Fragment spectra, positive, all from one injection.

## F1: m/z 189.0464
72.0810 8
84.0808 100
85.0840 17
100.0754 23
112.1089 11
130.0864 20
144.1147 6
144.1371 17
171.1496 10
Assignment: No confident formula. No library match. It comes off at 0.2 min.

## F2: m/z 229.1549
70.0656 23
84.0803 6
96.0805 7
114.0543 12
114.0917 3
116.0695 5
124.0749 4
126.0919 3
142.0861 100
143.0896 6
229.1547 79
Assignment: [M]+ of C11H21N2O3; best candidate, uncertain: Tmap, CC(C(=O)N1CCCC1C(=O)[O-])[N+](C)(C)C. (p = 0.67). It comes off at 0.3 min.
Assigned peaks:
70.0656 = C4H8N+ (C7H13NO3 lost)
84.0803 = C5H10N+ (C6H11NO3 lost)
96.0805 = C6H10N+ (C5H11NO3 lost)
114.0543 = C5H8NO2+ (C6H13NO lost)
116.0695 = C5H10NO2+ (C6H11NO lost)
124.0749 = C7H10NO+ (C4H11NO2 lost)
142.0861 = C7H12NO2+ (C4H9NO lost)
229.1547 = C11H21N2O3+ precursor
Candidates, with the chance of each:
Tmap, CC(C(=O)N1CCCC1C(=O)[O-])[N+](C)(C)C as [M]+, p=0.67
C[N+](C)(C)CCC(=O)N1CCCC1C(=O)O as [M]+ (in silico), p=0.03
none of these, p=0.30

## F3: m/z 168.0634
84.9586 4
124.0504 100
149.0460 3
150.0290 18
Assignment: Composition C6H11NNaO3+; not identified further. This ion alone may not settle the call. It comes off at 0.4 min.

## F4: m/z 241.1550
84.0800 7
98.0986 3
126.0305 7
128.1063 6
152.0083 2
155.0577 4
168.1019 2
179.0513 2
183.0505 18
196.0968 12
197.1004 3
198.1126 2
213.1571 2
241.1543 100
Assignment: Best ion formula, uncertain: C12H21N2O3+. (p = 0.61). It comes off at 0.4 min.
Assigned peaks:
84.0800 = C5H10N+ (C7H11NO3 lost)
126.0305 = C6H6O3+•
128.1063 = C7H14NO+ (C5H7NO2 lost)
155.0577 = C7H9NO3+•
168.1019 = C9H14NO2+ (C3H7NO lost)
196.0968 = C10H14NO3+ (C2H7N lost)
198.1126 = C10H16NO3+ (C2H5N lost)
241.1543 = C12H21N2O3+ precursor
Candidates, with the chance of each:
N,N-dimethyl-prolyl-proline, C[N+]1(C)CCCC1C(=O)N1CCCC1C(=O)O as [M]+, p=0.21
CN1CCCC(C(=O)N2CCCC2C(=O)O)C1 as [M+H]+, p=0.03
none of these, p=0.76

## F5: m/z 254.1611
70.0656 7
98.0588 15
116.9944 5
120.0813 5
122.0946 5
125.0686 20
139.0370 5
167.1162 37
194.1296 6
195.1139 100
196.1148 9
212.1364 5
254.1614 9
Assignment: Best ion formula, uncertain: C10H24NO6+. This spectrum alone may not be enough to confirm it. Much of the strong signal is not assigned to this ion. It comes off at 0.4 min.

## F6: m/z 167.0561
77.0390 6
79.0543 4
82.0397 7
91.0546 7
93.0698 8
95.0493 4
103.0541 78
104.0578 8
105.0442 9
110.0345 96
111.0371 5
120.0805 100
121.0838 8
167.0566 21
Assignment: Composition C6H7N4O2+; not identified further. Much of the strong signal is not assigned to this ion. It comes off at 0.5 min.

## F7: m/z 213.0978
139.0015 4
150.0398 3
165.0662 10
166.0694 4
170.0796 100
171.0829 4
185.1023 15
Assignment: [M+H]+ of C8H12N4O3; best candidate, uncertain: CN(C=O)c1c(N)n(C)c(=O)n(C)c1=O. (p = 0.51). It comes off at 0.5 min.
Assigned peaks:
170.0796 = C6H10N4O2+•
185.1023 = C7H13N4O2+ (CO lost)
Candidates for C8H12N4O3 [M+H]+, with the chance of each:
CN(C=O)c1c(N)n(C)c(=O)n(C)c1=O, p=0.51
none of these, p=0.49

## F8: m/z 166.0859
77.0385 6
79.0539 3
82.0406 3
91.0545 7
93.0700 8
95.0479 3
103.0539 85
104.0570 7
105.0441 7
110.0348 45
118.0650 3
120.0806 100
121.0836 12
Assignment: [M+H]+ of C9H11NO2; best candidate, uncertain: Phenylalanine, NC(Cc1ccccc1)C(=O)O. (p = 0.65). It comes off at 0.5 min.
Assigned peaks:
77.0385 = C6H5+ (C3H7NO2 lost)
91.0545 = C7H7+ (C2H5NO2 lost)
93.0700 = C7H9+ (C2H3NO2 lost)
103.0539 = C8H7+ (CH5NO2 lost)
120.0806 = C8H10N+ (CH2O2 lost)
Candidates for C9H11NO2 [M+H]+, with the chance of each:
Phenylalanine, NC(Cc1ccccc1)C(=O)O, p=0.65
none of these, p=0.35

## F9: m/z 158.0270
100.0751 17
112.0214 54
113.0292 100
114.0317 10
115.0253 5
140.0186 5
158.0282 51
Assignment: [M+H]+ of C6H7NO2S, probably Cc1ncsc1CC(=O)O. (p = 0.74). It comes off at 0.6 min.
Assigned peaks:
112.0214 = C5H6NS+ (CH2O2 lost)
158.0282 = C6H8NO2S+ precursor
Candidates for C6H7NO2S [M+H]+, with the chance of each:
Cc1ncsc1CC(=O)O, p=0.74
none of these, p=0.26

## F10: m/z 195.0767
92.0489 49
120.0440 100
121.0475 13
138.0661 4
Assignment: [M+H]+ of C9H10N2O3, probably 4-Aminohippuric acid, Nc1ccc(C(=O)NCC(=O)O)cc1. (p = 0.81). It comes off at 0.7 min.
Assigned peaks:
92.0489 = C6H6N+ (*c1ccc(N)cc1)
120.0440 = C7H6NO+ (*C(=O)c1ccc(N)cc1)
Candidates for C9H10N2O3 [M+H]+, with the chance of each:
4-Aminohippuric acid, Nc1ccc(C(=O)NCC(=O)O)cc1, p=0.81
none of these, p=0.19

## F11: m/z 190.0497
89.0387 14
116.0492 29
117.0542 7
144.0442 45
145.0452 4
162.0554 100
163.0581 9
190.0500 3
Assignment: [M+H]+ of C10H7NO3; best candidate, uncertain: Kynurenic acid, O=C(O)c1cc(=O)c2ccccc2[nH]1. This spectrum alone may not be enough to confirm it. (p = 0.57). It comes off at 1.3 min.
Assigned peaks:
89.0387 = C7H5+ (C3H3NO3 lost)
116.0492 = C8H6N+ (C2H2O3 lost)
144.0442 = C9H6NO+ (CH2O2 lost)
162.0554 = C9H8NO2+ (CO lost)
190.0500 = C10H8NO3+ precursor
Candidates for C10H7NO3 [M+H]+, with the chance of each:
Kynurenic acid, O=C(O)c1cc(=O)c2ccccc2[nH]1, p=0.57
none of these, p=0.43

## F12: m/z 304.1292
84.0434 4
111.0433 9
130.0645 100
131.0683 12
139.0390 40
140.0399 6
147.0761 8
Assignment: [M+H]+ of C15H17N3O4; best candidate, uncertain: indol-3-ylacetylglutamine, NC(=O)CCC(NC(=O)Cc1c[nH]c2ccccc12)C(=O)O. (p = 0.55). It comes off at 2.5 min.
Assigned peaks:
111.0433 = C6H7O2+ (C9H11N3O2 lost)
130.0645 = C9H8N+ (C6H10N2O4 lost)
139.0390 = C7H7O3+ (C8H11N3O lost)
147.0761 = C5H11N2O3+ (C10H7NO lost)
Candidates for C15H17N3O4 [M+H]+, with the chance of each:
indol-3-ylacetylglutamine, NC(=O)CCC(NC(=O)Cc1c[nH]c2ccccc12)C(=O)O, p=0.55
none of these, p=0.45

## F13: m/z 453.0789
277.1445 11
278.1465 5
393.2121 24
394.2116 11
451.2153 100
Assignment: Composition C21H18NaO10+; not identified further. This ion alone may not settle the call. Much of the strong signal is not assigned to this ion. It comes off at 3.0 min.

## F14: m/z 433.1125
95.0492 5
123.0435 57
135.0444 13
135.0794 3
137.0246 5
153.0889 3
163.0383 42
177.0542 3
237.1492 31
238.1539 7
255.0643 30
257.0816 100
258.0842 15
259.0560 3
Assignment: Composition C21H21O10+; not identified further. It comes off at 3.0 min.

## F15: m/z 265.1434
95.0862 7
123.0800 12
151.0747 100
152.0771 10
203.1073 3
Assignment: [M+H]+ of C15H20O4; best candidate, uncertain: Gamma-CEHC, Cc1c(O)cc2c(c1C)OC(C)(CCC(=O)O)CC2. Likely class: Benzopyrans. (p = 0.59). It comes off at 3.7 min.
Assigned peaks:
95.0862 = C7H11+ (C8H10O4 lost)
123.0800 = C8H11O+ (C7H10O3 lost)
151.0747 = C9H11O2+ (C6H10O2 lost)
Candidates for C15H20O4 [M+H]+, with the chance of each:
Gamma-CEHC, Cc1c(O)cc2c(c1C)OC(C)(CCC(=O)O)CC2, p=0.59
Cc1cc2c(c(C)c1O)CC(CC(=O)O)C(C)(C)O2, p=0.05
Cc1cc2c(c(C)c1O)CCC(C)(CCC(=O)O)O2, p=0.04
Cc1cc(O)c(C)c2c1OC(C)(CCC(=O)O)CC2, p=0.03
none of these, p=0.29

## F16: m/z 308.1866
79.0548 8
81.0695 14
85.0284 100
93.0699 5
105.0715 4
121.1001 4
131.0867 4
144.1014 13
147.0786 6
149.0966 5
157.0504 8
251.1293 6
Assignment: A weak lead: CAR 10:4, C17H25NO4, [M+H]+. (p = 0.52). It comes off at 3.9 min.
Assigned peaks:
79.0548 = C6H7+
81.0695 = C6H9+
85.0284 = C4H5O2+
93.0699 = C7H9+
144.1014 = C7H14NO2+ (C10H12O2 lost)
149.0966 = C10H13O+ (C7H13NO3 lost)

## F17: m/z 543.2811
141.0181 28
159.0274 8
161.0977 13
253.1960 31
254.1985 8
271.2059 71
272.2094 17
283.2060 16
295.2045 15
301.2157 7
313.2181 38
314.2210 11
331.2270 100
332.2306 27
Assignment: Tentatively Cortolone-3-glucuronide, CC12CC(OC3OC(C(=O)O)C(O)C(O)C3O)CCC1CCC1C2C(=O)CC2(C)C1CCC2(O)C(O)CO or a related isomer (C27H42O11, [M+H]+). (p = 0.51). It comes off at 3.9 min.
Assigned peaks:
141.0181 = C6H5O4+
271.2059 = C19H27O+
283.2060 = C20H27O+
295.2045 = C21H27O+
301.2157 = C20H29O2+
331.2270 = C21H31O3+
Candidates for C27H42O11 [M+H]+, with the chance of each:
CC12CCC(OC3OC(C(=O)O)C(O)C(O)C3O)CC1CCC1C2C(=O)CC2(C)C1CCC2(O)C(O)CO, p=0.23
Cortolone-3-glucuronide, CC12CC(OC3OC(C(=O)O)C(O)C(O)C3O)CCC1CCC1C2C(=O)CC2(C)C1CCC2(O)C(O)CO, p=0.13
CC12CCC(O)CC1CCC1C2C(O)CC2(C)C1CCC2(O)C(=O)COC1OC(C(=O)O)C(O)C(O)C1O, p=0.05
none of these, p=0.59

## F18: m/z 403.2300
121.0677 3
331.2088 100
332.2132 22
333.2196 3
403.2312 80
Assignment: C18H36NaO8+; most likely C18H36O8 as [M+Na]+. No structure assigned. (p = 0.85). It comes off at 4.2 min.
Assigned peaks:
331.2088 = C15H32NaO6+ (C3H4O2 lost)
403.2312 = C18H36NaO8+ precursor
Candidates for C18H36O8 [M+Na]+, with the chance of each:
CC(O)COC(C)COC(C)COC(C)COC(C)COCCC(=O)O, p=0.30
CCC(C)COCCOCCOCCOCCOCCOCCC(=O)O, p=0.12
CC(O)COC(C)COC(C)COC(C)COC(C)COC(C)C(=O)O (in silico), p=0.03
none of these, p=0.55

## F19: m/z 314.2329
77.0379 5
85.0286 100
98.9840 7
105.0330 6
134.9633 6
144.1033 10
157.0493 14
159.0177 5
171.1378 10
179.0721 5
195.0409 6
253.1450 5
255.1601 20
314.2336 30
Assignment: Composition C17H32NO4+; not identified further. A better scan would help confirm this. (p = 0.98). It comes off at 4.5 min.
Assigned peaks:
77.0379 = C6H5+
85.0286 = C4H5O2+
105.0330 = C7H5O+
157.0493 = C7H9O4+ (C10H23N lost)
171.1378 = C10H19O2+ (C7H13NO2 lost)
314.2336 = C17H32NO4+ precursor

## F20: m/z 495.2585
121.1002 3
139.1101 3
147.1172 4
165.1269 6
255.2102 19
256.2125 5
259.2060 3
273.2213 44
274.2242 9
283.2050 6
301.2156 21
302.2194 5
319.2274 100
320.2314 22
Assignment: Best ion formula, uncertain: C26H39O9+. (p = 0.62). It comes off at 5.0 min.
Assigned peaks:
165.1269 = C11H17O+
255.2102 = C19H27+
273.2213 = C19H29O+
283.2050 = C20H27O+
301.2156 = C20H29O2+ (C6H10O7 lost)
319.2274 = C20H31O3+ (C6H8O6 lost)
Candidates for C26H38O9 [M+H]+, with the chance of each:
CC12CCC3C(CCC4C(C)(C(=O)OC5OC(C(=O)O)C(O)C(O)C5O)CCCC34C)(CC1=O)C2 (in silico), p=0.11
none of these, p=0.89

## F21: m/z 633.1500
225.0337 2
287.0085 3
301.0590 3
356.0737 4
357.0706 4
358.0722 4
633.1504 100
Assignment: Reads as siloxane background ion. A better scan would help confirm this. (p = 0.93). It comes off at 8.8 min.

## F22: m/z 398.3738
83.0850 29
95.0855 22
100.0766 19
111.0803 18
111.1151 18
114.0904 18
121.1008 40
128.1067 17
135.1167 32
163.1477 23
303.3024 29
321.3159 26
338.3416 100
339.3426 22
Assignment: Low-mass fragments fit 163.1477 C12H19+, 135.1167 C10H15+, 128.1067 C7H14NO+, 121.1008 C9H13+, 111.0803 C7H11O+, 95.0855 C7H11+, 83.0850 C6H11+. Candidate ion formulas, none certain: C23H48N3O2+ (score 0.33, explains 64%). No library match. It comes off at 9.1 min.

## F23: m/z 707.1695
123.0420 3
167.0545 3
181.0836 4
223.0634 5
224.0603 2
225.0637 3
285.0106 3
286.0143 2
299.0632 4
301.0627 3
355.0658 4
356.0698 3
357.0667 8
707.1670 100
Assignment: Reads as siloxane background ion. A better scan would help confirm this. (p = 0.93). It comes off at 9.3 min.

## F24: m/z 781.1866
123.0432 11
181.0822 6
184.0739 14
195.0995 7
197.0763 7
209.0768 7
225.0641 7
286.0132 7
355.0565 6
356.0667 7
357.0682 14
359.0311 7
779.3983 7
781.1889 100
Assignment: Reads as siloxane background ion. A better scan would help confirm this. (p = 0.93). It comes off at 9.8 min.

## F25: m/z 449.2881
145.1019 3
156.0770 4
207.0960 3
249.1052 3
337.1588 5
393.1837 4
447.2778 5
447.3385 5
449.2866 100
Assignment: Best ion formula, uncertain: C24H42NaO6+. This ion alone may not settle the call. It comes off at 9.8 min.

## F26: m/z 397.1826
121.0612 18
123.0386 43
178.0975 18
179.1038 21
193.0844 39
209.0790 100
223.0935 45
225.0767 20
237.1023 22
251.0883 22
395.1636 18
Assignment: Best ion formula, uncertain: C18H30NaO8+. A better scan would help confirm this. It comes off at 10.9 min.

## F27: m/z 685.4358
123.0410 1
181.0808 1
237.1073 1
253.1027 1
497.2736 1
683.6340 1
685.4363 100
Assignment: Best ion formula, uncertain: C42H63NaO4P+. This ion alone may not settle the call. It comes off at 10.9 min.

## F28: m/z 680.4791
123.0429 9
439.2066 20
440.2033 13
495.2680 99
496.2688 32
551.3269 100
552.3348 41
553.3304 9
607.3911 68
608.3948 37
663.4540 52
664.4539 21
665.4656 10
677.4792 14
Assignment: [M+NH4]+ of C42H63O4P, probably Tris(2,4-di-tert-butylphenyl)phosphate, CC(C)(C)c1ccc(OP(=O)(Oc2ccc(C(C)(C)C)cc2C(C)(C)C)Oc2ccc(C(C)(C)C)cc2C(C)(C)C)c(C(C)(C)C)c1. (p = 0.74). It comes off at 10.9 min.
Assigned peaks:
551.3269 = C34H48O4P+ (C8H19N lost)
552.3348 = C34H49O4P+•
607.3911 = C38H56O4P+ (C4H11N lost)
608.3948 = C38H57O4P+•
663.4540 = C42H64O4P+ (NH3 lost)
Candidates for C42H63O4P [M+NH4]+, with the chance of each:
Tris(2,4-di-tert-butylphenyl)phosphate, CC(C)(C)c1ccc(OP(=O)(Oc2ccc(C(C)(C)C)cc2C(C)(C)C)Oc2ccc(C(C)(C)C)cc2C(C)(C)C)c(C(C)(C)C)c1, p=0.74
none of these, p=0.26

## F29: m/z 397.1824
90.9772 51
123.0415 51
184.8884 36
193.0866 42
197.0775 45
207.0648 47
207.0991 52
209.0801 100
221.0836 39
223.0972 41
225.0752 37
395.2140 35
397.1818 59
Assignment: Best ion formula, uncertain: C18H30NaO8+. A better scan would help confirm this. (p = 0.54). It comes off at 12.1 min.
Assigned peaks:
123.0415 = C5H8NaO2+
197.0775 = C8H14NaO4+
207.0648 = C11H11O4+ (C7H19NaO4 lost)
207.0991 = C10H16NaO3+ (C8H14O5 lost)
209.0801 = C11H13O4+ (C7H17NaO4 lost)
225.0752 = C11H13O5+ (C7H17NaO3 lost)
397.1818 = C18H30NaO8+ precursor

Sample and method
Organism: Homo sapiens
MS platform: maXis
Treatment: storage in freezer for 1 month
Material: urine
Project: Urine Storage Study 5.16.22
MassIVE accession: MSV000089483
